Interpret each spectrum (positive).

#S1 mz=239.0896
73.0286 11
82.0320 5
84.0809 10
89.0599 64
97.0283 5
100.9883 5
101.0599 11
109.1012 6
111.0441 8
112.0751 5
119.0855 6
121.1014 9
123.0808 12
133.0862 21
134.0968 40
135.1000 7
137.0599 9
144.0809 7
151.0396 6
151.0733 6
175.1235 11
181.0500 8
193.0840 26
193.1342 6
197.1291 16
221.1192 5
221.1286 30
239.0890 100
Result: Mass differences fit CH2O2 to 193.0840. Fragments with one fitting formula: 144.0809 C10H10N+, 134.0968 C9H12N+, 133.0862 C6H13O3+, 123.0808 C8H11O+, 119.0855 C9H11+, 111.0441 C6H7O2+, 109.1012 C8H13+, 101.0599 C5H9O2+, 89.0599 C4H9O2+, 84.0809 C5H10N+, 73.0286 C3H5O2+. Retention time: 2.2 min.

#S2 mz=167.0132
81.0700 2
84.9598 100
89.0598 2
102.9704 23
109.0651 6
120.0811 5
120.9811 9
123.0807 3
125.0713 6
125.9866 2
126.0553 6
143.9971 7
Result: Likely inorganic or metal-containing ion. Retention time: 2.3 min.

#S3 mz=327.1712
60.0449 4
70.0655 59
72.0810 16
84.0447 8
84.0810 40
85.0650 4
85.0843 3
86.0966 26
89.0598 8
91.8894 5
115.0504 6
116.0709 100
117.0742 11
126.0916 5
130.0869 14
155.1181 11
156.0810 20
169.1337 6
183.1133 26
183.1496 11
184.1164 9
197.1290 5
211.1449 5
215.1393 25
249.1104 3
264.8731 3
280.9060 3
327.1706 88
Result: Candidate ion formulas, none certain: C19H23N2O3+ (90% of fragment height). The first would be C19H22N2O3 as [M+H]+. Assuming C19H23N2O3+: peaks explained: 211.1449 C11H19N2O2+, 197.1290 C10H17N2O2+, 183.1133 C9H15N2O2+, 169.1337 C9H17N2O+, 156.0810 C11H10N+, 155.1181 C8H15N2O+, 130.0869 C6H12NO2+, 126.0916 C7H12NO+, 116.0709 C5H10NO2+, 115.0504 C4H7N2O2+, 86.0966 C5H12N+, 84.0810 C5H10N+, 84.0447 C4H6NO+, 72.0810 C4H10N+, 70.0655 C4H8N+, 60.0449 C2H6NO+. Retention time: 2.3 min.

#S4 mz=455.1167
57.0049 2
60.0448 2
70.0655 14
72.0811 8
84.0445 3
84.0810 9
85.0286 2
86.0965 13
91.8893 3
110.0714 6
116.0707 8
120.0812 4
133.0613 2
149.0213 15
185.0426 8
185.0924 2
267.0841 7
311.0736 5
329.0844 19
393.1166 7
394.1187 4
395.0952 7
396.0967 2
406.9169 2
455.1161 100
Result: Mass differences fit C2H4O2 to 395.0952. Fragments with one fitting formula: 120.0812 C8H10N+, 116.0707 C5H10NO2+, 110.0714 C5H8N3+, 86.0965 C5H12N+, 85.0286 C4H5O2+, 84.0810 C5H10N+, 84.0445 C4H6NO+, 72.0811 C4H10N+, 70.0655 C4H8N+, 60.0448 C2H6NO+. Retention time: 2.3 min.

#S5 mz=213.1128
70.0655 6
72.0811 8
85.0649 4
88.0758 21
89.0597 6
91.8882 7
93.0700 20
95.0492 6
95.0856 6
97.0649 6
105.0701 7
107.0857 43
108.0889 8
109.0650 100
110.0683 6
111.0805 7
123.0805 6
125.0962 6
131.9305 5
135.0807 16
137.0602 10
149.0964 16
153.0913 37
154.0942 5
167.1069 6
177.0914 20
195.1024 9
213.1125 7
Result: Likely formula C11H16O4 ([M+H]+, ion C11H17O4+). Retention time: 2.3 min.
Peak assignments: 85.0649 = C5H9O+ loss of C6H8O3; 89.0597 = C4H9O2+ loss of C7H8O2; 93.0700 = C7H9+ loss of C4H8O4; 95.0492 = C6H7O+ loss of C5H10O3; 95.0856 = C7H11+ loss of C4H6O4; 97.0649 = C6H9O+ loss of C5H8O3; 105.0701 = C8H9+ loss of C3H8O4; 107.0857 = C8H11+ loss of C3H6O4; 109.0650 = C7H9O+ loss of C4H8O3; 111.0805 = C7H11O+ loss of C4H6O3; 123.0805 = C8H11O+ loss of C3H6O3; 125.0962 = C8H13O+ loss of C3H4O3; 135.0807 = C9H11O+ loss of C2H6O3; 137.0602 = C8H9O2+ loss of C3H8O2; 149.0964 = C10H13O+ loss of CH2O2 + H2O; 153.0913 = C9H13O2+ loss of C2H4O2; 167.1069 = C10H15O2+ loss of CH2O2; 177.0914 = C11H13O2+ loss of 2 H2O; 195.1024 = C11H15O3+ loss of H2O; 213.1125 = C11H17O4+ precursor

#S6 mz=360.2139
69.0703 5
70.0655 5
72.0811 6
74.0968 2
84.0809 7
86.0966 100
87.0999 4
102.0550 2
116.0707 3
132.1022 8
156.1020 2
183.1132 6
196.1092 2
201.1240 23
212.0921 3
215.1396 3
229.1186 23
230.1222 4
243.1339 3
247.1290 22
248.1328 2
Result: [M+H]+ of C16H29N3O6; a weak lead is Leu-Asp-Ile, CCC(C)C(NC(=O)C(CC(=O)O)NC(=O)C(N)CC(C)C)C(=O)O or something close to it. Retention time: 2.3 min.
Candidates for C16H29N3O6 [M+H]+, with the chance of each: Ile-Asp-Ile, CCC(C)C(N)C(=O)NC(CC(=O)O)C(=O)NC(C(=O)O)C(C)CC, p=13%; Leu-Asp-Ile, CCC(C)C(NC(=O)C(CC(=O)O)NC(=O)C(N)CC(C)C)C(=O)O, p=8%; Ile-Asp-Leu, CCC(C)C(N)C(=O)NC(CC(=O)O)C(=O)NC(CC(C)C)C(=O)O, p=6%; Leu-Asp-Leu, CC(C)CC(N)C(=O)NC(CC(=O)O)C(=O)NC(CC(C)C)C(=O)O, p=6%; none of these, p=67%
Peak assignments: 69.0703 = C5H9+; 70.0655 = C4H8N+; 72.0811 = C4H10N+; 84.0809 = C5H10N+; 86.0966 = C5H12N+; 132.1022 = C6H14NO2+; 183.1132 = C9H15N2O2+ loss of C7H15NO4; 201.1240 = C9H17N2O3+ loss of C7H13NO3; 229.1186 = C10H17N2O4+ loss of C6H13NO2; 247.1290 = C10H19N2O5+ loss of C6H11NO

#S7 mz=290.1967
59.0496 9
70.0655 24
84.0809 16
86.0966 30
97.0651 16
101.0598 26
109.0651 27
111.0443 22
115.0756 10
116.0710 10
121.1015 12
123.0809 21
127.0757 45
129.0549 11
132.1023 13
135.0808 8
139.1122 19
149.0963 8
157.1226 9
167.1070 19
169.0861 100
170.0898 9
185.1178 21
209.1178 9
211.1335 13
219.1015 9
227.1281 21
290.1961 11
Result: Ion formula C14H28NO5+; adduct and structure open. Retention time: 2.3 min.
Peak assignments: 59.0496 = C3H7O+; 97.0651 = C6H9O+ loss of C8H19NO4; 101.0598 = C5H9O2+ loss of C9H19NO3; 109.0651 = C7H9O+ loss of C7H19NO4; 111.0443 = C6H7O2+ loss of C8H21NO3; 115.0756 = C6H11O2+ loss of C8H17NO3; 121.1015 = C9H13+ loss of C5H15NO5; 123.0809 = C8H11O+ loss of C6H17NO4; 127.0757 = C7H11O2+ loss of C7H17NO3; 129.0549 = C6H9O3+ loss of C8H19NO2; 135.0808 = C9H11O+ loss of C5H17NO4; 139.1122 = C9H15O+ loss of C5H13NO4; 149.0963 = C10H13O+ loss of C4H15NO4; 157.1226 = C9H17O2+ loss of C5H11NO3; 185.1178 = C10H17O3+ loss of C4H11NO2; 209.1178 = C12H17O3+ loss of C2H11NO2; 211.1335 = C12H19O3+ loss of C2H9NO2; 227.1281 = C12H19O4+ loss of C2H9NO; 290.1961 = C14H28NO5+ precursor

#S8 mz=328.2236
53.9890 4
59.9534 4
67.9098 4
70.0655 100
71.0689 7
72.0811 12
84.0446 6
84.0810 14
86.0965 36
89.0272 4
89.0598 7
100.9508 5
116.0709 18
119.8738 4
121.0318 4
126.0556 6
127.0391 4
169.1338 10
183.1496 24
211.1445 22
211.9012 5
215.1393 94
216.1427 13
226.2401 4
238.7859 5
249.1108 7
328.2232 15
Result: [M+H]+ of C16H29N3O4; a weak lead is CCC(C)C(NC(=O)C1CCCN1C(=O)C(N)C(C)C)C(=O)O or something close to it. Retention time: 2.3 min.
Candidates for C16H29N3O4 [M+H]+, with the chance of each: Ile-Pro-Val, CCC(C)C(N)C(=O)N1CCCC1C(=O)NC(C(=O)O)C(C)C, p=28%; Leu-Pro-Val, CC(C)CC(N)C(=O)N1CCCC1C(=O)NC(C(=O)O)C(C)C, p=10%; CCC(C)C(NC(=O)C1CCCN1C(=O)C(N)C(C)C)C(=O)O, p=3%; none of these, p=59%
Peak assignments: 70.0655 = C4H8N+; 72.0811 = C4H10N+; 84.0446 = C4H6NO+; 84.0810 = C5H10N+; 86.0965 = C5H12N+; 116.0709 = C5H10NO2+; 126.0556 = C6H8NO2+; 127.0391 = C6H7O3+; 169.1338 = C9H17N2O+ loss of C7H13NO3; 183.1496 = C10H19N2O+ loss of C6H11NO3; 211.1445 = C11H19N2O2+ loss of C5H11NO2; 215.1393 = C10H19N2O3+ loss of C6H11NO; 328.2232 = C16H30N3O4+ precursor

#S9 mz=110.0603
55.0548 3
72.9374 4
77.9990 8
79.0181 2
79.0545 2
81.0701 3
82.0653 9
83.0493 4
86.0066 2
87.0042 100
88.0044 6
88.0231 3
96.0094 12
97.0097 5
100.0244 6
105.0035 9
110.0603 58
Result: Ion formula C6H8NO+; adduct and structure open. This scan alone may not settle the call. Some main peaks are unassigned, so the spectrum may be mixed. Retention time: 2.3 min.

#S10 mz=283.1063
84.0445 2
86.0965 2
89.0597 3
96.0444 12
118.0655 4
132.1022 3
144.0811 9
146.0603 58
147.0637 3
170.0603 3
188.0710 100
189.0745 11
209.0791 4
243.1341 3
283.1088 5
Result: Likely formula C14H16N2O3 ([M+Na]+, ion C14H16N2NaO3+). This ion alone may not settle the call. Retention time: 2.3 min.
Peak assignments: 96.0444 = C5H6NO+ loss of C9H10NNaO2; 118.0655 = C8H8N+ loss of C6H8NNaO3; 144.0811 = C10H10N+ loss of C4H6NNaO3; 146.0603 = C9H8NO+ loss of C5H8NNaO2; 188.0710 = C11H10NO2+ loss of C3H6NNaO; 283.1088 = C14H16N2NaO3+ precursor

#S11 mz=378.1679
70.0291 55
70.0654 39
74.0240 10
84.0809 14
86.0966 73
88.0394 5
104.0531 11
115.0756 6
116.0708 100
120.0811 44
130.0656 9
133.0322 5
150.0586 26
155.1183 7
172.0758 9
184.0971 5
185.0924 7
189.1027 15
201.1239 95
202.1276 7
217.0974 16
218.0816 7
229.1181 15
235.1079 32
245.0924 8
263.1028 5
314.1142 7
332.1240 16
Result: [M+H]+ of C18H23N3O6; a weak lead is Asp-Phe-Pro, NC(CC(=O)O)C(=O)NC(Cc1ccccc1)C(=O)N1CCCC1C(=O)O or something close to it. Retention time: 2.4 min.
Candidates for C18H23N3O6 [M+H]+, with the chance of each: Asp-Phe-Pro, NC(CC(=O)O)C(=O)NC(Cc1ccccc1)C(=O)N1CCCC1C(=O)O, p=66%; none of these, p=34%
Peak assignments: 70.0291 = C3H4NO+; 70.0654 = C4H8N+; 74.0240 = C2H4NO2+; 84.0809 = C5H10N+; 86.0966 = C5H12N+; 88.0394 = C3H6NO2+; 115.0756 = C6H11O2+; 116.0708 = C5H10NO2+; 120.0811 = C8H10N+; 130.0656 = C9H8N+; 155.1183 = C8H15N2O+; 172.0758 = C11H10NO+; 184.0971 = C9H14NO3+ loss of C9H10N2O3; 185.0924 = C8H13N2O3+ loss of C10H11NO3; 189.1027 = C11H13N2O+ loss of C7H11NO5; 201.1239 = C9H17N2O3+ loss of C9H7NO3; 217.0974 = C12H13N2O2+ loss of C6H11NO4; 218.0816 = C12H12NO3+ loss of C6H12N2O3; 229.1181 = C10H17N2O4+ loss of C8H7NO2; 235.1079 = C12H15N2O3+ loss of C6H9NO3; 245.0924 = C13H13N2O3+ loss of C5H11NO3; 263.1028 = C13H15N2O4+ loss of C5H9NO2; 314.1142 = C16H16N3O4+ loss of C2H8O2; 332.1240 = C16H18N3O5+ loss of C2H6O

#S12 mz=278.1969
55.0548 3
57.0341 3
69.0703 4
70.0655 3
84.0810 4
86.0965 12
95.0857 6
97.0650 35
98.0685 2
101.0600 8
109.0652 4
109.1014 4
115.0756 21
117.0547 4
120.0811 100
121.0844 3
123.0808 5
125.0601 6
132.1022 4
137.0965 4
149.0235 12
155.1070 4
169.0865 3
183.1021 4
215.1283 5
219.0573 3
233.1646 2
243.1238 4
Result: Best ion formula, uncertain: C13H28NO5+. This scan alone may not settle the call. Retention time: 2.4 min.
Peak assignments: 95.0857 = C7H11+ loss of C6H17NO5; 97.0650 = C6H9O+ loss of C7H19NO4; 101.0600 = C5H9O2+ loss of C8H19NO3; 115.0756 = C6H11O2+ loss of C7H17NO3; 117.0547 = C5H9O3+ loss of C8H19NO2; 123.0808 = C8H11O+ loss of C5H17NO4; 125.0601 = C7H9O2+ loss of C6H19NO3; 215.1283 = C11H19O4+ loss of C2H9NO

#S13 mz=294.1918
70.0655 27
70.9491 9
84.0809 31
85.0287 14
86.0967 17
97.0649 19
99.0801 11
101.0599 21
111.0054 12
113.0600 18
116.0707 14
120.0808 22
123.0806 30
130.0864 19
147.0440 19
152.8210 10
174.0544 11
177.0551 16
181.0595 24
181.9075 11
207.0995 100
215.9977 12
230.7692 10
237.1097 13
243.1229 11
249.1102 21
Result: Best ion formula, uncertain: C13H28NO6+. This scan alone may not settle the call. Retention time: 2.4 min.
Peak assignments: 85.0287 = C4H5O2+; 97.0649 = C6H9O+ loss of C7H19NO5; 99.0801 = C6H11O+ loss of C7H17NO5; 101.0599 = C5H9O2+ loss of C8H19NO4; 113.0600 = C6H9O2+ loss of C7H19NO4; 123.0806 = C8H11O+ loss of C5H17NO5; 147.0440 = C9H7O2+ loss of C4H21NO4

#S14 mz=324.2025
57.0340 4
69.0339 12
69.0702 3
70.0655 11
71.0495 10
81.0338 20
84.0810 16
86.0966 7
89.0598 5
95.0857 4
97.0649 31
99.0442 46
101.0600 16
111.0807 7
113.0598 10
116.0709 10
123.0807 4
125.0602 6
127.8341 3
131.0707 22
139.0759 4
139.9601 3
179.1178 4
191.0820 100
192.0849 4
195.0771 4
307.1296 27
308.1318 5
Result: Likely formula C14H26O7 ([M+NH4]+, ion C14H30NO7+). Retention time: 2.4 min.
Peak assignments: 57.0340 = C3H5O+; 69.0339 = C4H5O+; 71.0495 = C4H7O+; 81.0338 = C5H5O+; 89.0598 = C4H9O2+; 97.0649 = C6H9O+; 99.0442 = C5H7O2+; 101.0600 = C5H9O2+; 111.0807 = C7H11O+; 113.0598 = C6H9O2+; 125.0602 = C7H9O2+ loss of C7H21NO5; 131.0707 = C6H11O3+ loss of C8H19NO4

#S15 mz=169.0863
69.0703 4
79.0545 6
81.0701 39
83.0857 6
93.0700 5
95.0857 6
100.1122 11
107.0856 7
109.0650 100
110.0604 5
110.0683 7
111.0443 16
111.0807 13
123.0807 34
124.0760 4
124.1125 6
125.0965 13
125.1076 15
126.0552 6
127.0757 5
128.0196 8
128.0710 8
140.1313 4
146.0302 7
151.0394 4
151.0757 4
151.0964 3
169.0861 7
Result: Likely formula C9H12O3 ([M+H]+, ion C9H13O3+). Retention time: 2.4 min.
Candidates for C9H12O3 [M+H]+, with the chance of each: 3-methyl-2-(3-oxobutyl)-2H-furan-5-one, CC(=O)CCC1OC(=O)C=C1C, p=9%; 3,5-dimethyl-5-(2-oxopropyl)furan-2-one, CC(=O)CC1(C)C=C(C)C(=O)O1, p=5%; CC(=O)CCC1=C(C)COC1=O (in silico), p=4%; none of these, p=82%
Peak assignments: 79.0545 = C6H7+ loss of C3H6O3; 81.0701 = C6H9+ loss of C3H4O3; 83.0857 = C6H11+ loss of C3H2O3; 93.0700 = C7H9+ loss of C2H4O3; 95.0857 = C7H11+ loss of C2H2O3; 107.0856 = C8H11+ loss of CH2O3; 109.0650 = C7H9O+ loss of C2H4O2; 111.0443 = C6H7O2+ loss of C3H6O; 111.0807 = C7H11O+ loss of C2H2O2; 123.0807 = C8H11O+ loss of CH2O2; 125.0965 = C8H13O+ loss of CO2; 127.0757 = C7H11O2+ loss of C2H2O; 151.0757 = C9H11O2+ loss of H2O; 169.0861 = C9H13O3+ precursor

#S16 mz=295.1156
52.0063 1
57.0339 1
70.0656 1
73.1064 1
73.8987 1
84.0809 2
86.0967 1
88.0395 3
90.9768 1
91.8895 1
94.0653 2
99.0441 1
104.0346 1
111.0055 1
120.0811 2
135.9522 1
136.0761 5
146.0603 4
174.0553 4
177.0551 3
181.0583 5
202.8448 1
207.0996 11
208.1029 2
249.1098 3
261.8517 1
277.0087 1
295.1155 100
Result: Mass differences fit CH2O2 to 249.1098. Fragments with one fitting formula: 136.0761 C8H10NO+, 120.0811 C8H10N+, 104.0346 C3H6NO3+, 99.0441 C5H7O2+, 94.0653 C6H8N+, 88.0395 C3H6NO2+, 86.0967 C5H12N+, 84.0809 C5H10N+, 70.0656 C4H8N+, 57.0339 C3H5O+. Retention time: 2.4 min.

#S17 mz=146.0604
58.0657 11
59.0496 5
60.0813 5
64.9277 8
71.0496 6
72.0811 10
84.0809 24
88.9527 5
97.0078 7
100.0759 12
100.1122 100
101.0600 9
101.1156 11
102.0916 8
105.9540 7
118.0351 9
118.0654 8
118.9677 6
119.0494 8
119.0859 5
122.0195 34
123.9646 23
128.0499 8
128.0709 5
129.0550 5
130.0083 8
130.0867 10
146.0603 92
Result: Ion formula C9H8NO+; adduct and structure open. This scan alone may not settle the call. Some main peaks are unassigned, so the spectrum may be mixed. Retention time: 2.4 min.

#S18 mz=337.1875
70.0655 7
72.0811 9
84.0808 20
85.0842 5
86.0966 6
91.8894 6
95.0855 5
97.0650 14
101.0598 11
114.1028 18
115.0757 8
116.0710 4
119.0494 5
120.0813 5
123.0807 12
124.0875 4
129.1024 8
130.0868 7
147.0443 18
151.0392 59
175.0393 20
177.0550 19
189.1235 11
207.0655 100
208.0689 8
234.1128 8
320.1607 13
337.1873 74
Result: Likely Sinapoylagmatine, COc1cc(C=CC(=O)NCCCCN=C(N)N)cc(OC)c1O or a close isomer (C16H24N4O4, [M+H]+). Retention time: 2.4 min.
Peak assignments: 70.0655 = C4H8N+; 72.0811 = C4H10N+; 84.0808 = C5H10N+; 86.0966 = C5H12N+; 95.0855 = C7H11+; 97.0650 = C6H9O+; 101.0598 = C5H9O2+; 114.1028 = C5H12N3+; 115.0757 = C6H11O2+; 116.0710 = C5H10NO2+; 119.0494 = C8H7O+; 120.0813 = C8H10N+; 123.0807 = C8H11O+; 124.0875 = C6H10N3+; 129.1024 = C6H13N2O+; 130.0868 = C6H12NO2+; 147.0443 = C9H7O2+ loss of C7H18N4O2; 151.0392 = C8H7O3+ loss of C8H18N4O; 175.0393 = C10H7O3+ loss of C6H18N4O; 177.0550 = C10H9O3+ loss of C6H16N4O; 189.1235 = C8H17N2O3+ loss of C8H8N2O; 207.0655 = C11H11O4+ loss of C5H14N4; 234.1128 = C13H16NO3+ loss of C3H9N3O; 320.1607 = C16H22N3O4+ loss of NH3; 337.1873 = C16H25N4O4+ precursor

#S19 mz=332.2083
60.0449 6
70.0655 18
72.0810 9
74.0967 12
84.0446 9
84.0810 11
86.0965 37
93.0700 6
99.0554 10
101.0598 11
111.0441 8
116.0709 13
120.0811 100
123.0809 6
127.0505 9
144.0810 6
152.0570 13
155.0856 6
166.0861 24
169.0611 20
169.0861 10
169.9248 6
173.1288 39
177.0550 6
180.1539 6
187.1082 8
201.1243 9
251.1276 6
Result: Best ion formula, uncertain: C16H30NO6+. This scan alone may not settle the call. Retention time: 2.4 min.
Peak assignments: 60.0449 = C2H6NO+; 70.0655 = C4H8N+; 72.0810 = C4H10N+; 74.0967 = C4H12N+; 84.0446 = C4H6NO+; 84.0810 = C5H10N+; 86.0965 = C5H12N+; 93.0700 = C7H9+; 101.0598 = C5H9O2+; 111.0441 = C6H7O2+; 116.0709 = C5H10NO2+; 120.0811 = C8H10N+; 123.0809 = C8H11O+; 144.0810 = C10H10N+ loss of C6H20O6; 155.0856 = C12H11+ loss of C4H19NO6; 166.0861 = C9H12NO2+ loss of C7H18O4; 169.0861 = C9H13O3+ loss of C7H17NO3; 177.0550 = C10H9O3+ loss of C6H21NO3; 251.1276 = C14H19O4+ loss of C2H11NO2

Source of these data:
Organism or sample type: Mus musculus
Acquired on: Q Exactive
Preparation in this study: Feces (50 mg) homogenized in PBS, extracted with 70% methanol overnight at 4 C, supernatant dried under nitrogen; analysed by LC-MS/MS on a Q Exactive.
Material: feces
Treatment: mono-colonized with Bacteroides salanitronis
Dataset: Mono-Colonized GF Reporter Mice
